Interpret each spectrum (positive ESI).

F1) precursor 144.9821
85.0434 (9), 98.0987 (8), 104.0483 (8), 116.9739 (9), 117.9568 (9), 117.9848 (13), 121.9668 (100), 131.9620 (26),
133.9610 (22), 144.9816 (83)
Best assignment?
Likely inorganic or metal-containing ion. It comes off at 11.2 min.

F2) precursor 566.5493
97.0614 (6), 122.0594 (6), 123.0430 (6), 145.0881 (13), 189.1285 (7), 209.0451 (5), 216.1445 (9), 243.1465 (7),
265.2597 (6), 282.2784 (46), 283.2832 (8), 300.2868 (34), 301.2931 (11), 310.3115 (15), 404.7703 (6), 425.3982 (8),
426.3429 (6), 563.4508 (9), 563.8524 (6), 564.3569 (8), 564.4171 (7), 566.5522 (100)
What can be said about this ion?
Tentative composition C36H72NO3+. It comes off at 11.2 min.

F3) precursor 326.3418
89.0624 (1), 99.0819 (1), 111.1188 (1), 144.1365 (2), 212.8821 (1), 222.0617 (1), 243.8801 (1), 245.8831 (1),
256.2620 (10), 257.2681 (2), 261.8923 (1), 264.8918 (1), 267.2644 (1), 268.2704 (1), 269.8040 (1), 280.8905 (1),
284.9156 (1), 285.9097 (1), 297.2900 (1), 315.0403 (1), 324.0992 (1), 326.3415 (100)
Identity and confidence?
The ion is C21H44NO+. It comes off at 11.3 min.

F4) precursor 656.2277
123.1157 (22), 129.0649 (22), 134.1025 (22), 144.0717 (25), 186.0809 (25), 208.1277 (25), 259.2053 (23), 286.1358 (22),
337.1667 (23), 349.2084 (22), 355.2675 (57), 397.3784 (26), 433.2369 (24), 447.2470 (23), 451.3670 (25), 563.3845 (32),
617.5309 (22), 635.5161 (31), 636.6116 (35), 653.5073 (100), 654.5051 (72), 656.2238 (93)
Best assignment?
No annotation. It comes off at 11.4 min.

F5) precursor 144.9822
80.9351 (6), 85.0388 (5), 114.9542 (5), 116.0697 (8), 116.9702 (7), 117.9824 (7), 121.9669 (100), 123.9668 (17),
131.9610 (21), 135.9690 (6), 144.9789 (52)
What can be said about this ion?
Likely inorganic or metal-containing ion. It comes off at 11.7 min.

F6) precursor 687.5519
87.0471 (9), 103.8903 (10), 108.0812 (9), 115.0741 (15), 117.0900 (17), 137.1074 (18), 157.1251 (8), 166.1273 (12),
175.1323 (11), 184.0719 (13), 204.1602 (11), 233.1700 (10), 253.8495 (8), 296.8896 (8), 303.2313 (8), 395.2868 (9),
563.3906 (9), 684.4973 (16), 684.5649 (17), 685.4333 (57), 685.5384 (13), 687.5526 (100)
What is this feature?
Fragments with one fitting formula: 137.1074 C8H13N2+, 108.0812 C7H10N+. It comes off at 12.4 min.

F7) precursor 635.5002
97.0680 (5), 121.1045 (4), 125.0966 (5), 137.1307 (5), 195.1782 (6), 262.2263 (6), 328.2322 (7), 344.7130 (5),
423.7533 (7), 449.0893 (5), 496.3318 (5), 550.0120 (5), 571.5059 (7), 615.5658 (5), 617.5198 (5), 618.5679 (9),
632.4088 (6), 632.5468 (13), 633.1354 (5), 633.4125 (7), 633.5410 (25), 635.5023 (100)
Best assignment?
Fragments with one fitting formula: 125.0966 C8H13O+. It comes off at 12.5 min.

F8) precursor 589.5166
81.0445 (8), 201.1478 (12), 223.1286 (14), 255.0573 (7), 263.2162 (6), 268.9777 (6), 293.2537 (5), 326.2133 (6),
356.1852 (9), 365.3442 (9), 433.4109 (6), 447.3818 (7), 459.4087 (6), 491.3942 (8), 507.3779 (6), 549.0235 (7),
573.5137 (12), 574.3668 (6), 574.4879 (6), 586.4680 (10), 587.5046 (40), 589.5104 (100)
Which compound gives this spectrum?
Fragments with one fitting formula: 81.0445 C4H5N2+. It comes off at 12.7 min.

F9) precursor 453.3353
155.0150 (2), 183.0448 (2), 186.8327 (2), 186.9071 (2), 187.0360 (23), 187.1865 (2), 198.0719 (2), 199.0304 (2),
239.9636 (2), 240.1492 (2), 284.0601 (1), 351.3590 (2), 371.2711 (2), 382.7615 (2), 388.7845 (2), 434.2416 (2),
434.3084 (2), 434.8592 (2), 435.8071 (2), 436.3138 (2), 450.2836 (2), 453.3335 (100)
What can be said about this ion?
Tentative composition C30H45O3+. This scan alone may not settle the call. It comes off at 13.0 min.

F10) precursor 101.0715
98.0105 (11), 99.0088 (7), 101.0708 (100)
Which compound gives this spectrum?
Tentative composition C4H9N2O+. It comes off at 13.1 min.

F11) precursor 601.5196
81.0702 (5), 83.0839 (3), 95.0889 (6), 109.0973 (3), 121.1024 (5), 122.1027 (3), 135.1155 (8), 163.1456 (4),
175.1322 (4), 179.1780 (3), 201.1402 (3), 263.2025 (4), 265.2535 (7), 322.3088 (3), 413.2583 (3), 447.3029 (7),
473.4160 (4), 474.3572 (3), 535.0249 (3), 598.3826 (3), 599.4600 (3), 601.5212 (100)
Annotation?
Tentative composition C39H69O4+. It comes off at 13.2 min.

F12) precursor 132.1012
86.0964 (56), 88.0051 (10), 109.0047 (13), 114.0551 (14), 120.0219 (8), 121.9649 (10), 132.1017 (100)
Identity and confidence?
Likely formula C6H13NO2 ([M+H]+, ion C6H14NO2+). Likely class: Carboxylic acids and derivatives. This scan alone may not settle the call. It comes off at 13.4 min.
Fragment ions: 86.0964: C5H12N+; 132.1017: C6H14NO2+ (precursor)
Possible structures for C6H13NO2 [M+H]+ (probability): 0.33 Leucine, CC(C)CC(N)C(=O)O; 0.11 Isoleucine, CCC(C)C(N)C(=O)O; 0.56 other

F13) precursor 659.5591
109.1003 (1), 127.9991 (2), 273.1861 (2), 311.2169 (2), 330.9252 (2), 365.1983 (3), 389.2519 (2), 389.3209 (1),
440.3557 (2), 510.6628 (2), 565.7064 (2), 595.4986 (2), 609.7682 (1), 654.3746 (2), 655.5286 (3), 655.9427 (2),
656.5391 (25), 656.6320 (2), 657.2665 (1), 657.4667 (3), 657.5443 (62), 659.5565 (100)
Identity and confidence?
Likely inorganic or metal-containing ion. This scan alone may not settle the call. It comes off at 13.6 min.

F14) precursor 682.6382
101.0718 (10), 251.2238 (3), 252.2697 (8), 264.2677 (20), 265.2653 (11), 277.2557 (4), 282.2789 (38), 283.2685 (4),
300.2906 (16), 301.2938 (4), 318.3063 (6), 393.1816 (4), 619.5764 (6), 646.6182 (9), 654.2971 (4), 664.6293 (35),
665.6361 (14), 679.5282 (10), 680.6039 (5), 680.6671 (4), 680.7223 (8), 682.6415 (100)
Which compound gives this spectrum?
Mass differences fit H2O to 664.6293, 2 H2O to 646.6182. It comes off at 13.8 min.

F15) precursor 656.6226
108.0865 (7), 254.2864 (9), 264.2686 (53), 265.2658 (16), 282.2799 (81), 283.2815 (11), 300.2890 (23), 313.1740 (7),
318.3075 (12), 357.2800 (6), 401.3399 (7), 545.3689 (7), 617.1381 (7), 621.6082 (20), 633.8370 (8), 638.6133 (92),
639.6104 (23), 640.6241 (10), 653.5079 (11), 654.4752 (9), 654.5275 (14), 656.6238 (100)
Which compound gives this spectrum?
Likely inorganic or metal-containing ion. This scan alone may not settle the call. It comes off at 13.8 min.

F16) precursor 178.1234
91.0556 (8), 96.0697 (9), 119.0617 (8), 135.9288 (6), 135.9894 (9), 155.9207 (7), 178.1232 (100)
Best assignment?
Tentative composition C11H16NO+. This scan alone may not settle the call. It comes off at 14.2 min.

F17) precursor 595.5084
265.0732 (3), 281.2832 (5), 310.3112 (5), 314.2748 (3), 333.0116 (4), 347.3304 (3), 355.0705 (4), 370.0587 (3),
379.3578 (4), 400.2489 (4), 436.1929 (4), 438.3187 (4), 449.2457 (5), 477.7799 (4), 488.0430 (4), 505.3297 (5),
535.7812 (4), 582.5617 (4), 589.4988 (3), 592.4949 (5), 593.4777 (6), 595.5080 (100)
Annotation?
Tentative composition C40H67O3+. This ion alone may not settle the call. It comes off at 14.5 min.

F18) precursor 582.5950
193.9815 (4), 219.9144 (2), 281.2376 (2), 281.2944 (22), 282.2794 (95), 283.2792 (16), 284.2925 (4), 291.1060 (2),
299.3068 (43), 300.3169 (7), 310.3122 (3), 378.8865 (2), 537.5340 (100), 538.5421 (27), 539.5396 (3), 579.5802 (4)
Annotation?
[M+NH4]+ of C36H72N2O2; a weak lead is N-[2-(hexadecanoylamino)ethyl]octadecanamide, CCCCCCCCCCCCCCCCCC(=O)NCCNC(=O)CCCCCCCCCCCCCCC or something close to it. It comes off at 14.5 min.
Fragment ions: 281.2944: C18H37N2+; 282.2794: C18H36NO+; 299.3068: C18H39N2O+; 537.5340: C34H69N2O2+
Possible structures for C36H72N2O2 [M+NH4]+ (probability): 0.69 N-[2-(hexadecanoylamino)ethyl]octadecanamide, CCCCCCCCCCCCCCCCCC(=O)NCCNC(=O)CCCCCCCCCCCCCCC; 0.31 other

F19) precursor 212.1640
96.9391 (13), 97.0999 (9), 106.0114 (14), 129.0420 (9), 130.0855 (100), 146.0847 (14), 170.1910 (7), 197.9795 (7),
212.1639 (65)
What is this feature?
The ion is C12H22NO2+. This scan alone may not settle the call. It comes off at 14.6 min.
Fragment ions: 130.0855: C6H12NO2+; 212.1639: C12H22NO2+ (precursor)
Possible structures for C12H21NO2 [M+H]+ (probability): 0.22 1-cyclohexylpiperidine-2-carboxylic acid, O=C(O)C1CCCCN1C1CCCCC1; 0.18 1-(cyclohexylamino)cyclopentane-1-carboxylic acid, O=C(O)C1(NC2CCCCC2)CCCC1; 0.04 cyclohexyl piperidine-2-carboxylate, O=C(OC1CCCCC1)C1CCCCN1; 0.56 other

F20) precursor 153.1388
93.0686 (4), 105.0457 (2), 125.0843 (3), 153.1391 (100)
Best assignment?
Tentative composition C9H17N2+. It comes off at 14.6 min.

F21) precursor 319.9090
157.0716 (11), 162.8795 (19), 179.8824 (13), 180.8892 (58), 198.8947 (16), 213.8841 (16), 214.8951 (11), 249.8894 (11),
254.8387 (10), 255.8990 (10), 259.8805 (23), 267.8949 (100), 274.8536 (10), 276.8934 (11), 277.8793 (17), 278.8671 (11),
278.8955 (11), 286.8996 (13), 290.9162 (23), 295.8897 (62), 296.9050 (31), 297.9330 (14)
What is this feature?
Likely inorganic or metal-containing ion. It comes off at 15.0 min.

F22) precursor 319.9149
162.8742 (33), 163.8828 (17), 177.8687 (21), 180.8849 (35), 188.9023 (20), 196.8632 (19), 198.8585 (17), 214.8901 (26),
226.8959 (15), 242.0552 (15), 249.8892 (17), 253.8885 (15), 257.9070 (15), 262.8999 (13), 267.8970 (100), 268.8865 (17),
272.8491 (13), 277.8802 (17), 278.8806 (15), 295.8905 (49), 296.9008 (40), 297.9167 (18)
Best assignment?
Likely inorganic or metal-containing ion. It comes off at 15.0 min.

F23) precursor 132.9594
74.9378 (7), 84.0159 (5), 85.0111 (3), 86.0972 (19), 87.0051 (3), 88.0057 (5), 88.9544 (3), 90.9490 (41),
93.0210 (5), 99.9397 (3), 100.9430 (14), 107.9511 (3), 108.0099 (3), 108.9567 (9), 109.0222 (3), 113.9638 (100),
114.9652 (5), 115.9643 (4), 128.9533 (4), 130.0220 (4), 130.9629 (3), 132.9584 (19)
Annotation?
Likely inorganic or metal-containing ion. It comes off at 15.0 min.

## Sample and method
Organism or sample type: Mus musculus
Mass spectrometer: maXis
Preparation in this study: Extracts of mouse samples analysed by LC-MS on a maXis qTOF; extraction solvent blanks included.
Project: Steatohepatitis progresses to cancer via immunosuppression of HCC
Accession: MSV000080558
